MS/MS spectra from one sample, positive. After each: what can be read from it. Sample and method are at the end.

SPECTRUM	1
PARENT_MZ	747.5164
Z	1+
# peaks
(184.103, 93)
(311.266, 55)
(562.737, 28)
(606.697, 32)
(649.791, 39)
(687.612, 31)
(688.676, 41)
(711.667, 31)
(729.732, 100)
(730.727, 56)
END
Best ion formula, uncertain: C40H76O10P+. Another ion of the same compound would help confirm this. RT = 2621 s

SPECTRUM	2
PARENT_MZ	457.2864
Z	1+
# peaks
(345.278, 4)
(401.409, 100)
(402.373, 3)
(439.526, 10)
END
Best ion formula, uncertain: C28H42O3P+. A better scan would help confirm this. Some main peaks are unassigned, so the spectrum may be mixed. RT = 2628 s

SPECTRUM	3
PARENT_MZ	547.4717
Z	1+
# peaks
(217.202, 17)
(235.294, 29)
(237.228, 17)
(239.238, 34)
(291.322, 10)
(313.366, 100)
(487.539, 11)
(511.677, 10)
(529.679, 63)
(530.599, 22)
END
Ion formula C35H63O4+; adduct and structure open. A better scan would help confirm this. RT = 2630 s

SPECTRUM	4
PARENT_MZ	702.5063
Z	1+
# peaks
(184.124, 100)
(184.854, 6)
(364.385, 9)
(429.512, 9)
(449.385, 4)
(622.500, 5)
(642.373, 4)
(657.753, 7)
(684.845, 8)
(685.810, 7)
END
Best ion formula, uncertain: C38H73NO8P+. A better scan would help confirm this. (p = 0.72). RT = 2632 s.
Candidates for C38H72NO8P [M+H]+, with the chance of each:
- CCCCCC=CCC=CCCCCCCCCCCCCCC(=O)OCC(O)COP(=O)(O)OCCNC(=O)CCCCCCCC 24%
- not listed 76%

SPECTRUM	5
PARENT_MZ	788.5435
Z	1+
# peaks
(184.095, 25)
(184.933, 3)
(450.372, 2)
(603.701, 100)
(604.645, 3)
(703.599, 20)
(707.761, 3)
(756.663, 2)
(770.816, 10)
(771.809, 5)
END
Best ion formula, uncertain: C42H79NO10P+. Some main peaks are unassigned, so the spectrum may be mixed. RT = 2647 s

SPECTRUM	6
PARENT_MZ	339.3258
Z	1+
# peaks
(95.086, 100) (C7H11+)
(96.089, 32)
(97.101, 84) (C7H13+)
(98.105, 32)
(109.101, 56) (C8H13+)
(111.117, 43) (C8H15+)
(121.101, 48) (C9H13+)
(122.104, 28)
(135.117, 48) (C10H15+)
(136.120, 32)
END
Best ion formula, uncertain: C22H43O2+. A better scan would help confirm this. (p = 0.69). RT = 2648 s

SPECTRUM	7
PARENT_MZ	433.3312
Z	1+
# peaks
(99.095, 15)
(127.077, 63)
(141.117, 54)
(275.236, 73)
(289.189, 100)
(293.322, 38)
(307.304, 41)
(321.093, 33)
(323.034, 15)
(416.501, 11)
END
Best ion formula, uncertain: C27H45O4+. A better scan would help confirm this. Some main peaks are unassigned, so the spectrum may be mixed. RT = 2650 s

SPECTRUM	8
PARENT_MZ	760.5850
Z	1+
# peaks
(184.061, 100) (C8H10NO4+)
(281.164, 8)
(431.265, 6)
(503.319, 6)
(504.396, 6)
(505.320, 9)
(575.682, 19)
(619.815, 12)
(742.806, 11)
(743.793, 5)
END
Best ion formula, uncertain: C42H83NO8P+. (p = 0.68). RT = 2654 s

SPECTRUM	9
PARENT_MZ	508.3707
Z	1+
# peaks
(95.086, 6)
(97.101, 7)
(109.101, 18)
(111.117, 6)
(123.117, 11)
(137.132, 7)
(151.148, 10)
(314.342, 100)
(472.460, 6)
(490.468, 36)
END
Fragments with one fitting formula: 151.148 C11H19+, 137.132 C10H17+, 123.117 C9H15+, 111.117 C8H15+, 109.101 C8H13+, 97.101 C7H13+, 95.086 C7H11+. Formula: undetermined. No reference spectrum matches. RT = 2656 s

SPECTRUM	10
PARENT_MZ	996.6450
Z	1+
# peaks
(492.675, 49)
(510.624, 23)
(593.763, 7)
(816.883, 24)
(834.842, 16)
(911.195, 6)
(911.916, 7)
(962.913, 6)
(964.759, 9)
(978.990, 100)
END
Best ion formula, uncertain: C50H94NO18+. Another ion of the same compound would help confirm this. Some main peaks are unassigned, so the spectrum may be mixed. RT = 2658 s

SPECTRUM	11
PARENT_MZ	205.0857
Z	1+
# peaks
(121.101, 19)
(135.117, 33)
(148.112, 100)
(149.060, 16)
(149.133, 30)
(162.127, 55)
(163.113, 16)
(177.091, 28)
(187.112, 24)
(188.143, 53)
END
Best ion formula, uncertain: C12H13O3+. This spectrum alone may not be enough to confirm it. RT = 2659 s

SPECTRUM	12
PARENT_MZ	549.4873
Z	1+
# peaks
(95.086, 52) (C7H11+)
(97.101, 22) (C7H13+)
(109.101, 36) (C8H13+)
(111.117, 14) (C8H15+)
(123.117, 18) (C9H15+)
(211.205, 19) (C14H27O+)
(265.252, 17) (C18H33O+)
(437.187, 32)
(493.250, 41)
(549.487, 100) (C35H65O4+ precursor)
END
Best ion formula, uncertain: C35H65O4+. RT = 2660 s

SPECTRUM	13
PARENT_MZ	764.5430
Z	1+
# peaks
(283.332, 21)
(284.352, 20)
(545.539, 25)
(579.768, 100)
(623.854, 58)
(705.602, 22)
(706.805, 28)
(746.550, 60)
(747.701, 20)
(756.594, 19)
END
Best ion formula, uncertain: C40H79NO10P+. Some main peaks are unassigned, so the spectrum may be mixed. RT = 2665 s

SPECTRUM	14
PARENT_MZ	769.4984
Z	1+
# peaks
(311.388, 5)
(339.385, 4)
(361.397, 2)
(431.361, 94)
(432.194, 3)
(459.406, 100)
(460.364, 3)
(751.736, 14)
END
Best ion formula, uncertain: C40H75NaO10P+. Another ion of the same compound would help confirm this. RT = 2666 s

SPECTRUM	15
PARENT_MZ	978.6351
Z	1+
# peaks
(145.050, 3)
(228.232, 3)
(236.237, 6) (C16H30N+)
(252.269, 11) (C17H34N+)
(264.269, 100) (C18H34N+)
(282.279, 13) (C18H36NO+)
(462.467, 4)
(474.467, 8) (C32H60NO+)
(476.482, 8) (C32H62NO+)
(492.478, 15) (C32H62NO2+)
END
Tentatively iGb3Cer d18:1/14:0, CCCCCCCCCCCCCC=CC(O)C(COC1OC(CO)C(OC2OC(CO)C(O)C(OC3OC(CO)C(O)C(O)C3O)C2O)C(O)C1O)NC(=O)CCCCCCCCCCCCC or a related isomer (C50H93NO18, [M+H-H2O]+). (p = 0.53). RT = 2669 s.
Candidates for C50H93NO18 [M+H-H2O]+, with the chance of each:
- CCCCCCCCCCCCCC=CC(O)C(COC1OC(CO)C(OC2OC(CO)C(OC3OC(CO)C(O)C(O)C3O)C(O)C2O)C(O)C1O)NC(=O)CCCCCCCCCCCCC 24%
- iGb3Cer d18:1/14:0, CCCCCCCCCCCCCC=CC(O)C(COC1OC(CO)C(OC2OC(CO)C(O)C(OC3OC(CO)C(O)C(O)C3O)C2O)C(O)C1O)NC(=O)CCCCCCCCCCCCC 14%
- not listed 62%

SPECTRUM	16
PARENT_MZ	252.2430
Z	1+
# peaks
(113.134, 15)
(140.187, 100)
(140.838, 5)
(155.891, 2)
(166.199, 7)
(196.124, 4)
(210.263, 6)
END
Ion formula C15H30N3+; adduct and structure open. A better scan would help confirm this. Some main peaks are unassigned, so the spectrum may be mixed. RT = 2672 s

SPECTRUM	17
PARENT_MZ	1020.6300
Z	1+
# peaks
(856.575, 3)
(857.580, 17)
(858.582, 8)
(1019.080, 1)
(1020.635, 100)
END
Best ion formula, uncertain: C50H93NNaO18+. The selected precursor is its M+2 isotope peak. (p = 0.58). RT = 2672 s

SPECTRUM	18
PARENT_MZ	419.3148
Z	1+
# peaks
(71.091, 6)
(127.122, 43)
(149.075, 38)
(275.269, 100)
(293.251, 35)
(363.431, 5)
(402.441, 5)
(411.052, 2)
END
Ion formula C26H43O4+; adduct and structure open. A better scan would help confirm this. Some main peaks are unassigned, so the spectrum may be mixed. RT = 2675 s

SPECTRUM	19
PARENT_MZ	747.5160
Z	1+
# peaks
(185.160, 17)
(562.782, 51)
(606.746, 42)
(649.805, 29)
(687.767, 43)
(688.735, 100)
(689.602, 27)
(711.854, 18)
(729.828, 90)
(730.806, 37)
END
Best ion formula, uncertain: C40H76O10P+. Another ion of the same compound would help confirm this. Some main peaks are unassigned, so the spectrum may be mixed. RT = 2682 s

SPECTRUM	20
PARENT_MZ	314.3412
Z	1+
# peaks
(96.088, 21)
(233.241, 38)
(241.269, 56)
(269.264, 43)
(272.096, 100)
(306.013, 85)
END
Best ion formula, uncertain: C20H44NO+. Some main peaks are unassigned, so the spectrum may be mixed. RT = 2687 s

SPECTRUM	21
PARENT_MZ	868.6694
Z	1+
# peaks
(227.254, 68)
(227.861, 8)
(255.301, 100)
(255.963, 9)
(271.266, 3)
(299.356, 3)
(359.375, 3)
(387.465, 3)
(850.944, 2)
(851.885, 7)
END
Best ion formula, uncertain: C46H94NO13+. A better scan would help confirm this. Some main peaks are unassigned, so the spectrum may be mixed. RT = 2688 s

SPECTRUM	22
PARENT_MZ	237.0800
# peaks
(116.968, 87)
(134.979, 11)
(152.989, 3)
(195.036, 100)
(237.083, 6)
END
Likely calcium adduct ion: CaC8H21O3S+. (p = 0.93). RT = 2688 s

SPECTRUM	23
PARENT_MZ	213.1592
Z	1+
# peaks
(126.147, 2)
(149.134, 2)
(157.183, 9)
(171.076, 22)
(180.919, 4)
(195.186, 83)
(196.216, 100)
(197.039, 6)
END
Best ion formula, uncertain: C11H21N2O2+. A better scan would help confirm this. Some main peaks are unassigned, so the spectrum may be mixed. RT = 2690 s

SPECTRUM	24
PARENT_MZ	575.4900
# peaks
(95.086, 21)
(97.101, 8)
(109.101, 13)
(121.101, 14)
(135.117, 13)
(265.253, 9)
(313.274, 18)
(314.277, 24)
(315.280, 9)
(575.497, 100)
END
Fragments with one fitting formula: 135.117 C10H15+, 121.101 C9H13+, 109.101 C8H13+, 97.101 C7H13+, 95.086 C7H11+. Formula: undetermined. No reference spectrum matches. RT = 2696 s

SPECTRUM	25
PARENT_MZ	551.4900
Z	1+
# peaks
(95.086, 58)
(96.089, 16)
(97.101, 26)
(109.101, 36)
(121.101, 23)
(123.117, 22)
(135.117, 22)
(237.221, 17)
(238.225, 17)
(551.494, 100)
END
Fragments with one fitting formula: 135.117 C10H15+, 123.117 C9H15+, 121.101 C9H13+, 109.101 C8H13+, 97.101 C7H13+, 95.086 C7H11+. Formula: undetermined. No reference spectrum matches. RT = 2699 s

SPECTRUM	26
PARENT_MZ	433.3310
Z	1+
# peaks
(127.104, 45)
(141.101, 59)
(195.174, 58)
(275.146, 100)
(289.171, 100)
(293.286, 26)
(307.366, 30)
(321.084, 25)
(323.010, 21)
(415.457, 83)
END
Best ion formula, uncertain: C27H45O4+. A better scan would help confirm this. Some main peaks are unassigned, so the spectrum may be mixed. RT = 2716 s

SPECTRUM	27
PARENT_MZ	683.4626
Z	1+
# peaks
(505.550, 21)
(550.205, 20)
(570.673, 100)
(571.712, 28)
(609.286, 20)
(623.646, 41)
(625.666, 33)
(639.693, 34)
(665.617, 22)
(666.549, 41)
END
Ion formula C40H63N2O7+; adduct and structure open. Another ion of the same compound would help confirm this. Some main peaks are unassigned, so the spectrum may be mixed. RT = 2718 s

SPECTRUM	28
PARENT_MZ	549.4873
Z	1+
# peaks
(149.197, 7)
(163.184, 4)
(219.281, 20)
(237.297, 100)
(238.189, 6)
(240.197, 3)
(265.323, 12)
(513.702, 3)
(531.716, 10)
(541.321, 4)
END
Ion formula C35H65O4+; adduct and structure open. A better scan would help confirm this. RT = 2725 s

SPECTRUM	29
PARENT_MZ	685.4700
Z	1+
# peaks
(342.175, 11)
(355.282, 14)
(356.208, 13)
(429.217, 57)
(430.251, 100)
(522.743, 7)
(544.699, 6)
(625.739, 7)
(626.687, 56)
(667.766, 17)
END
Likely siloxane background ion. A better scan would help confirm this. (p = 0.93). RT = 2726 s

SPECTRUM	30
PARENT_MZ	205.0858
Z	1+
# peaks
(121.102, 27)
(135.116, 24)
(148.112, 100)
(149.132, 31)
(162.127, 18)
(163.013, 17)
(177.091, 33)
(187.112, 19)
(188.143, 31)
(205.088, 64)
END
Best ion formula, uncertain: C12H13O3+. This spectrum alone may not be enough to confirm it. RT = 2727 s

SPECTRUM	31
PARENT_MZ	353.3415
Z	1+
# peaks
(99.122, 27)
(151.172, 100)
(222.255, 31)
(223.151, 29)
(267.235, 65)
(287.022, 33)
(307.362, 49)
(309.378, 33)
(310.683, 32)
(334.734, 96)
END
Ion formula C23H45O2+; adduct and structure open. A better scan would help confirm this. Some main peaks are unassigned, so the spectrum may be mixed. RT = 2734 s

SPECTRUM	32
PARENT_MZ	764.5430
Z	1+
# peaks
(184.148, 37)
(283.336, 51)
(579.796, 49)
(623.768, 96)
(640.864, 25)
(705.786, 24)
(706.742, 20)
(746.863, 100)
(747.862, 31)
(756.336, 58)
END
Best ion formula, uncertain: C40H79NO10P+. Some main peaks are unassigned, so the spectrum may be mixed. RT = 2735 s

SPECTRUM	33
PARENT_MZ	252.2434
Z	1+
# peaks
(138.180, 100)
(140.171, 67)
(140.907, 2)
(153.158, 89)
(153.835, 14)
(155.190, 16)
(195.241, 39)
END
Ion formula C15H30N3+; adduct and structure open. A better scan would help confirm this. Some main peaks are unassigned, so the spectrum may be mixed. RT = 2737 s

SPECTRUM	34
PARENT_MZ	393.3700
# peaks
(95.086, 74) (C7H11+)
(97.101, 43) (C7H13+)
(109.101, 88) (C8H13+)
(111.117, 34) (C8H15+)
(113.060, 63) (C6H9O2+)
(123.117, 75) (C9H15+)
(137.132, 100) (C10H17+)
(151.148, 39) (C11H19+)
(165.127, 30) (C11H17O+)
(183.138, 74) (C11H19O2+)
END
Best ion formula, uncertain: C26H49O2+. (p = 0.82). RT = 2747 s

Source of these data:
Organism or sample type: Homo sapiens
Instrument: LTQ Orbitrap Velos
Time: 0 h
Material: primary human airway epithelial cells
Method: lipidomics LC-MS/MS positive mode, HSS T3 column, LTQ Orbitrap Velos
Treatment: icMERS-CoV infection
Data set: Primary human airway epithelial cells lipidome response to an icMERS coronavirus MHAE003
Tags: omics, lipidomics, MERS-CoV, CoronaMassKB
